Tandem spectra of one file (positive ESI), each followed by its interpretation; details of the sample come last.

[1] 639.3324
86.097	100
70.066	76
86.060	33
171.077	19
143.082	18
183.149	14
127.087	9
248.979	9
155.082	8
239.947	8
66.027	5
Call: Unassigned. Retention time: 40 s.

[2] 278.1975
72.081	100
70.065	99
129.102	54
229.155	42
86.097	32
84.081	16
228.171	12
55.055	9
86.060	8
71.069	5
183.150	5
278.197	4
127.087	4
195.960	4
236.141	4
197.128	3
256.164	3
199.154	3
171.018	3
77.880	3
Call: No confident match or formula. Retention time: 40 s.

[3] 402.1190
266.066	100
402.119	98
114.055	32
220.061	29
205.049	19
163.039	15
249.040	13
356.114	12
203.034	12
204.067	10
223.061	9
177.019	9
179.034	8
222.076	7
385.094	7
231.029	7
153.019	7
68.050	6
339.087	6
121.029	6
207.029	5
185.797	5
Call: C20H20NO8+; most likely C20H19NO8 as [M+H]+. No structure assigned. Retention time: 315 s.
Ranked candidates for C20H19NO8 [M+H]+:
- O=C1CC(c2ccc(O)c(O)c2)Oc2cc(O)c(C3CCC(C(=O)O)N3)c(O)c21 (in silico), p=0.19
- none of these, p=0.81
Fragment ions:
- 402.119 precursor
- 356.114 C19H18NO6+ (loss of CH2O2)
- 339.087 C19H15O6+ (loss of CH5NO2)
- 266.066 C12H12NO6+ (loss of C8H8O2)
- 249.040 C12H9O6+ (loss of C8H11NO2)
- 231.029 C12H7O5+ (loss of C8H13NO3)
- 223.061 C11H11O5+ (loss of C9H9NO3)
- 222.076 C11H12NO4+ (loss of C9H8O4)
- 220.061 C11H10NO4+ (loss of C9H10O4)
- 207.029 C10H7O5+ (loss of C10H13NO3)
- 205.049 C11H9O4+ (loss of C9H11NO4)
- 203.034 C11H7O4+ (loss of C9H13NO4)
- 179.034 C9H7O4+
- 177.019 C9H5O4+
- 163.039 C9H7O3+
- 153.019 C7H5O4+
- 121.029 C7H5O2+
- 114.055 C5H8NO2+
- 68.050 C4H6N+

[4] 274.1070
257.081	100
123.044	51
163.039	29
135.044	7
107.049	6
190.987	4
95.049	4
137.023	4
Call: Ion formula probably C15H16NO4+. Retention time: 409 s.
Fragment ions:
- 257.081 C15H13O4+ (loss of NH3)
- 163.039 C9H7O3+ (loss of C6H9NO)
- 135.044 C8H7O2+ (loss of C7H9NO2)
- 123.044 C7H7O2+ (loss of C8H9NO2)
- 107.049 C7H7O+ (loss of C8H9NO3)

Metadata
Source: Bacteroides vulgatus
Mass spectrometer: Q Exactive
Sample: method: reverse phase C18, positive mode, Q Exactive; medium: PBS 1x enriched with chemical compounds; setting: anaerobic; extract: methanol-water 1:1; material: bacterial culture; time: 72 h
Data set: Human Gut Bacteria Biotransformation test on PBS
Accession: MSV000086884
